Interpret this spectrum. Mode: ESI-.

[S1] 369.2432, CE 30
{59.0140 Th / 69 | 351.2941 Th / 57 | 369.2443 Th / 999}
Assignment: Ion formula probably C24H33O3-. This scan alone may not settle the call. Estimated probability 0.71. The spectrum may be mixed. Observed at 3.8 min.
Peak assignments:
59.0140 C2H3O2-
369.2443 C24H33O3- (precursor)
Structure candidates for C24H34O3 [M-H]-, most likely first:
CC(=O)OC1CCC2(C)C(=CCC3C2CCC2(C)C(C(C)=O)=C(C)CC32)C1: 11%
CC(=O)OC1CCC2(C)C(=C(C)CC3C4CC=C(C(C)=O)C4(C)CCC32)C1: 3%
other: 86%

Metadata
Organism or sample type: Caenorhabditis elegans
Mass spectrometer: Thermo Orbitrap ID-X Tribrid
Method: negative mode lipidomics, C18
Time: day 1 adult
Material: whole worms (day 1 adults)
Medium: NGM plates with OP50, 51 mM NaCl
Genotype: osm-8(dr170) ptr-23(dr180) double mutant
This injection: sample source: C.Elegans tissue
Dataset: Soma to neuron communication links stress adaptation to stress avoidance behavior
